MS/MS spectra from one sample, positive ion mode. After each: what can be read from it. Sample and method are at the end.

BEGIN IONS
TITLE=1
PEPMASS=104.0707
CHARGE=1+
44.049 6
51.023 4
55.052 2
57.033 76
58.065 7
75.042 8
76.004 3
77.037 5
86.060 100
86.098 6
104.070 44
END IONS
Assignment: [M+H]+ of C4H9NO2; a weak lead is 3-aminoisobutanoic acid, CC(CN)C(=O)O or something close to it. RT 1226 s.
Structure candidates for C4H9NO2 [M+H]+, most likely first: 3-aminoisobutanoic acid, CC(CN)C(=O)O: 0.39 | none of these: 0.61
Peak assignments: 104.070 = C4H10NO2+ (precursor) | 86.060 = C4H8NO+ (loss of H2O) | 58.065 = C3H8N+ (loss of CH2O2) | 57.033 = C3H5O+ (loss of CH5NO) | 44.049 = C2H6N+ (loss of C2H4O2)

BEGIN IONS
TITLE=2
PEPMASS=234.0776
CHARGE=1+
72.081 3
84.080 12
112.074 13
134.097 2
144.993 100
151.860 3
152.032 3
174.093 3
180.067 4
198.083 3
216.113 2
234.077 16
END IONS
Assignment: Ion C7H17NNaO4S+, likely [M+Na]+ of C7H17NO4S; structure open. Likely class: Organic sulfonic acids and derivatives. RT 1235 s.
Structure candidates for C7H17NO4S [M+Na]+, most likely first: C[N+](C)(CCO)CCCS(=O)(=O)[O-]: 0.48 | none of these: 0.52
Peak assignments: 234.077 = C7H17NNaO4S+ (precursor) | 144.993 = C3H6NaO3S+ (loss of C4H11NO) | 112.074 = C4H11NNaO+ | 84.080 = C5H10N+

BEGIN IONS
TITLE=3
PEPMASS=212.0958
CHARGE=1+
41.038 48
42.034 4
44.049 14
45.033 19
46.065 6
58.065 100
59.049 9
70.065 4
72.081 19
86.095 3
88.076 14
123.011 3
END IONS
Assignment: Likely C[N+](C)(CCO)CCCS(=O)(=O)[O-] (C7H18NO4S, [M]+). Likely class: Organic sulfonic acids and derivatives. RT 1249 s.
Structure candidates for C7H17NO4S [M]+, most likely first: C[N+](C)(CCO)CCCS(=O)(=O)[O-]: 0.81 | none of these: 0.19
Peak assignments: 88.076 = C4H10NO+ | 72.081 = C4H10N+ | 70.065 = C4H8N+ | 59.049 = C3H7O+ | 58.065 = C3H8N+ dimethyliminium | 46.065 = C2H8N+ | 45.033 = C2H5O+ | 44.049 = C2H6N+ | 42.034 = C2H4N+ | 41.038 = C3H5+

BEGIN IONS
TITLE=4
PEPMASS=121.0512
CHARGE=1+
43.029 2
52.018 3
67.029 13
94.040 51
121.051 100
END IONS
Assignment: Likely Purine, c1ncc2nc[nH]c2n1 (C5H4N4, [M+H]+). RT 1272 s.
Structure candidates for C5H4N4 [M+H]+, most likely first: Purine, c1ncc2nc[nH]c2n1: 0.86 | none of these: 0.14
Peak assignments: 121.051 = C5H5N4+ (precursor) | 94.040 = C4H4N3+ (loss of HCN) | 67.029 = C3H3N2+ (loss of C2H2N2) | 52.018 = C3H2N+ (loss of C2H3N3)

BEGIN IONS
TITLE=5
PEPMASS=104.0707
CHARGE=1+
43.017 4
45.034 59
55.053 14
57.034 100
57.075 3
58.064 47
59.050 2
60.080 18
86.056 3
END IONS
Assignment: Likely 3-aminoisobutanoic acid, CC(CN)C(=O)O (C4H9NO2, [M+H]+). Likely class: Carboxylic acids and derivatives. A better scan would help confirm this. RT 1227 s.
Structure candidates for C4H9NO2 [M+H]+, most likely first: 3-aminoisobutanoic acid, CC(CN)C(=O)O: 0.86 | none of these: 0.14
Peak assignments: 60.080 = C3H10N+ (loss of CO2) | 58.064 = C3H8N+ (loss of CH2O2) | 57.034 = C3H5O+ (loss of CH5NO) | 45.034 = C2H5O+ (loss of C2H5NO)

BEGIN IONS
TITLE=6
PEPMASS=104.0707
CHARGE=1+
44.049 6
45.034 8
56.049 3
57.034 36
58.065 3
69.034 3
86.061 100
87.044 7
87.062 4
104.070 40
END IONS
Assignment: Likely 3-aminoisobutanoic acid, CC(CN)C(=O)O (C4H9NO2, [M+H]+). A better scan would help confirm this. RT 1258 s.
Structure candidates for C4H9NO2 [M+H]+, most likely first: 3-aminoisobutanoic acid, CC(CN)C(=O)O: 0.86 | none of these: 0.14
Peak assignments: 104.070 = C4H10NO2+ (precursor) | 87.044 = C4H7O2+ (loss of NH3) | 86.061 = C4H8NO+ (loss of H2O) | 57.034 = C3H5O+ (loss of CH5NO) | 45.034 = C2H5O+ (loss of C2H5NO) | 44.049 = C2H6N+ (loss of C2H4O2)

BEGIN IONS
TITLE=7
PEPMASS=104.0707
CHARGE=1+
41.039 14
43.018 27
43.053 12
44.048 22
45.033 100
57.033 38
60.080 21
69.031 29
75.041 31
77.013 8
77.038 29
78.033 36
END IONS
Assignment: Likely 3-aminoisobutanoic acid, CC(CN)C(=O)O (C4H9NO2, [M+H]+). Likely class: Carboxylic acids and derivatives. A better scan would help confirm this. RT 1257 s.
Structure candidates for C4H9NO2 [M+H]+, most likely first: 3-aminoisobutanoic acid, CC(CN)C(=O)O: 0.80 | none of these: 0.20
Peak assignments: 60.080 = C3H10N+ (loss of CO2) | 57.033 = C3H5O+ (loss of CH5NO) | 45.033 = C2H5O+ (loss of C2H5NO) | 43.053 = C3H7+ (loss of CH3NO2) | 43.018 = C2H3O+ (loss of C2H7NO) | 41.039 = C3H5+ (loss of CH5NO2)

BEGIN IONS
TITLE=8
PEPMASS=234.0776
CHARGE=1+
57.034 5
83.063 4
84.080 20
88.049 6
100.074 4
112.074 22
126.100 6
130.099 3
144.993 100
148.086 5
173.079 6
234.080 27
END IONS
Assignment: Ion C7H17NNaO4S+, likely [M+Na]+ of C7H17NO4S; structure open. Likely class: Organic sulfonic acids and derivatives. A better scan would help confirm this. RT 1265 s.
Structure candidates for C7H17NO4S [M+Na]+, most likely first: C[N+](C)(CCO)CCCS(=O)(=O)[O-]: 0.37 | none of these: 0.63
Peak assignments: 173.079 = C6H14NaO4+ (loss of CH3NS) | 144.993 = C3H6NaO3S+ (loss of C4H11NO) | 112.074 = C4H11NNaO+ | 84.080 = C5H10N+ | 57.034 = C3H5O+

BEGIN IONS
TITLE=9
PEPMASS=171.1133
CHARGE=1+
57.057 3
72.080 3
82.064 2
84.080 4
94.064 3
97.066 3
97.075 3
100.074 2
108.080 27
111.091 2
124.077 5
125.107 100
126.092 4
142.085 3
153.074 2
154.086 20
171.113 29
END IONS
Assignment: Ion C8H15N2O2+, likely [M+H]+ of C8H14N2O2; structure open. Likely class: Carboxylic acids and derivatives. RT 1252 s.
Peak assignments: 171.113 = C8H15N2O2+ (precursor) | 154.086 = C8H12NO2+ (loss of NH3) | 126.092 = C7H12NO+ (loss of CH3NO) | 125.107 = C7H13N2+ (loss of CH2O2) | 108.080 = C7H10N+ (loss of CH5NO2) | 84.080 = C5H10N+ (loss of C3H5NO2)

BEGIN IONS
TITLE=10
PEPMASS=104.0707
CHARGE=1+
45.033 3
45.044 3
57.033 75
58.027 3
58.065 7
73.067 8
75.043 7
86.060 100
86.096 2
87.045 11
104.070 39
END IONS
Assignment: [M+H]+ of C4H9NO2; a weak lead is 3-aminoisobutanoic acid, CC(CN)C(=O)O or something close to it. RT 1256 s.
Structure candidates for C4H9NO2 [M+H]+, most likely first: 3-aminoisobutanoic acid, CC(CN)C(=O)O: 0.39 | none of these: 0.61
Peak assignments: 104.070 = C4H10NO2+ (precursor) | 86.060 = C4H8NO+ (loss of H2O) | 75.043 = C3H7O2+ (loss of CH3N) | 58.065 = C3H8N+ (loss of CH2O2) | 57.033 = C3H5O+ (loss of CH5NO)

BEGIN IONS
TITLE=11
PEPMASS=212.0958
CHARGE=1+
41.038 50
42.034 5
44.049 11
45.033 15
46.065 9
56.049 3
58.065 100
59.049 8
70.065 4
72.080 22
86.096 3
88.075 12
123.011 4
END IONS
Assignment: Likely C[N+](C)(CCO)CCCS(=O)(=O)[O-] (C7H18NO4S, [M]+). Likely class: Organic sulfonic acids and derivatives. RT 1246 s.
Structure candidates for C7H17NO4S [M]+, most likely first: C[N+](C)(CCO)CCCS(=O)(=O)[O-]: 0.81 | none of these: 0.19
Peak assignments: 123.011 = C3H7O3S+ (loss of C4H11NO) | 88.075 = C4H10NO+ | 72.080 = C4H10N+ | 59.049 = C3H7O+ | 58.065 = C3H8N+ dimethyliminium | 46.065 = C2H8N+ | 45.033 = C2H5O+ | 44.049 = C2H6N+ | 42.034 = C2H4N+ | 41.038 = C3H5+

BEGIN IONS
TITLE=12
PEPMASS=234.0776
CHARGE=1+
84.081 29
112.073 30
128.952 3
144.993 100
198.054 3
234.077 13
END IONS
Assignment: Ion C7H17NNaO4S+, likely [M+Na]+ of C7H17NO4S; structure open. Likely class: Organic sulfonic acids and derivatives. RT 1232 s.
Structure candidates for C7H17NO4S [M+Na]+, most likely first: C[N+](C)(CCO)CCCS(=O)(=O)[O-]: 0.49 | none of these: 0.51
Peak assignments: 234.077 = C7H17NNaO4S+ (precursor) | 144.993 = C3H6NaO3S+ (loss of C4H11NO) | 112.073 = C4H11NNaO+ | 84.081 = C5H10N+

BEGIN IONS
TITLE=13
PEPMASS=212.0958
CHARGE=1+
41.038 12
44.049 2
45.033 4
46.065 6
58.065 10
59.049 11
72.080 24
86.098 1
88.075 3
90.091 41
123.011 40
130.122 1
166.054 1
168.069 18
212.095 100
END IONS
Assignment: Ion formula C7H18NO4S+; adduct and structure open. Likely class: Organic sulfonic acids and derivatives. RT 1249 s.
Structure candidates for C7H17NO4S [M+H]+, most likely first: C[N+](C)(CCO)CCCS(=O)(=O)[O-]: 0.30 | none of these: 0.70
Peak assignments: 212.095 = C7H18NO4S+ (precursor) | 168.069 = C5H14NO3S+ (loss of C2H4O) | 123.011 = C3H7O3S+ (loss of C4H11NO) | 90.091 = C4H12NO+ | 88.075 = C4H10NO+ | 72.080 = C4H10N+ | 59.049 = C3H7O+ | 58.065 = C3H8N+ | 46.065 = C2H8N+ | 45.033 = C2H5O+ | 41.038 = C3H5+

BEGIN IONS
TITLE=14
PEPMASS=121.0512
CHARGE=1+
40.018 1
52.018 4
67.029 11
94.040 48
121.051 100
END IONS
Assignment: Likely Purine, c1ncc2nc[nH]c2n1 (C5H4N4, [M+H]+). RT 1242 s.
Structure candidates for C5H4N4 [M+H]+, most likely first: Purine, c1ncc2nc[nH]c2n1: 0.86 | none of these: 0.14
Peak assignments: 121.051 = C5H5N4+ (precursor) | 94.040 = C4H4N3+ (loss of HCN) | 67.029 = C3H3N2+ (loss of C2H2N2) | 52.018 = C3H2N+ (loss of C2H3N3)

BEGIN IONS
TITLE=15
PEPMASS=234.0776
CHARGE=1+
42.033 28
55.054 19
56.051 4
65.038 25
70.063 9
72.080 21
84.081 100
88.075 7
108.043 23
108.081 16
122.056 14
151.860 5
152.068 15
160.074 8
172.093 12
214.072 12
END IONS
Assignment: Ion C7H17NNaO4S+, likely [M+Na]+ of C7H17NO4S; structure open. Likely class: Organic sulfonic acids and derivatives. A better scan would help confirm this. RT 1236 s.
Structure candidates for C7H17NO4S [M+Na]+, most likely first: C[N+](C)(CCO)CCCS(=O)(=O)[O-]: 0.36 | CCN(CCO)CCCS(=O)(=O)O (in silico): 0.04 | none of these: 0.60
Peak assignments: 172.093 = C6H15NNaO3+ (loss of CH2OS) | 108.081 = C7H10N+ | 88.075 = C4H10NO+ | 84.081 = C5H10N+ | 72.080 = C4H10N+ | 65.038 = C5H5+ | 55.054 = C4H7+

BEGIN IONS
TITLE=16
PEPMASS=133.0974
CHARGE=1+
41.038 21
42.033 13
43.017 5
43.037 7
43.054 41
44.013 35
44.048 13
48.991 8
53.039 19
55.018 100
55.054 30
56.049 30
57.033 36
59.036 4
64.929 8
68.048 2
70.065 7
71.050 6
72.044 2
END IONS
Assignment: Ion C5H13N2O2+, likely [M+H]+ of C5H12N2O2; structure open. RT 1256 s.
Peak assignments: 70.065 = C4H8N+ (loss of CH5NO2) | 57.033 = C3H5O+ (loss of C2H8N2O) | 56.049 = C3H6N+ (loss of C2H7NO2) | 55.054 = C4H7+ (loss of CH6N2O2) | 55.018 = C3H3O+ (loss of C2H10N2O) | 53.039 = C4H5+ (loss of CH8N2O2) | 44.013 = CH2NO+ (loss of C4H11NO) | 43.054 = C3H7+ (loss of C2H6N2O2) | 43.017 = C2H3O+ (loss of C3H10N2O) | 42.033 = C2H4N+ (loss of C3H9NO2) | 41.038 = C3H5+ (loss of C2H8N2O2)

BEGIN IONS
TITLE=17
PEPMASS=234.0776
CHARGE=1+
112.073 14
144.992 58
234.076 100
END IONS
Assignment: Ion C7H17NNaO4S+, likely [M+Na]+ of C7H17NO4S; structure open. Likely class: Organic sulfonic acids and derivatives. RT 1235 s.
Structure candidates for C7H17NO4S [M+Na]+, most likely first: C[N+](C)(CCO)CCCS(=O)(=O)[O-]: 0.51 | none of these: 0.49
Peak assignments: 234.076 = C7H17NNaO4S+ (precursor) | 144.992 = C3H6NaO3S+ (loss of C4H11NO) | 112.073 = C4H11NNaO+

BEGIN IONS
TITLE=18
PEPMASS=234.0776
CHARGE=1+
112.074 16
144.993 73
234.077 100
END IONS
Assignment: Ion C7H17NNaO4S+, likely [M+Na]+ of C7H17NO4S; structure open. Likely class: Organic sulfonic acids and derivatives. RT 1262 s.
Structure candidates for C7H17NO4S [M+Na]+, most likely first: C[N+](C)(CCO)CCCS(=O)(=O)[O-]: 0.51 | none of these: 0.49
Peak assignments: 234.077 = C7H17NNaO4S+ (precursor) | 144.993 = C3H6NaO3S+ (loss of C4H11NO) | 112.074 = C4H11NNaO+

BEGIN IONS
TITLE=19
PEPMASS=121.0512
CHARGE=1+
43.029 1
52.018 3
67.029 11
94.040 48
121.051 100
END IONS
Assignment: Likely Purine, c1ncc2nc[nH]c2n1 (C5H4N4, [M+H]+). RT 1238 s.
Structure candidates for C5H4N4 [M+H]+, most likely first: Purine, c1ncc2nc[nH]c2n1: 0.86 | none of these: 0.14
Peak assignments: 121.051 = C5H5N4+ (precursor) | 94.040 = C4H4N3+ (loss of HCN) | 67.029 = C3H3N2+ (loss of C2H2N2) | 52.018 = C3H2N+ (loss of C2H3N3)

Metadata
Organism or sample type: Mus musculus
MS platform: Agilent 6545 series quadrupole
Sample metadata: mouse group: A; material: feces; strain: C57BL/6; time: day 0; treatment: naive, no treatment
Study: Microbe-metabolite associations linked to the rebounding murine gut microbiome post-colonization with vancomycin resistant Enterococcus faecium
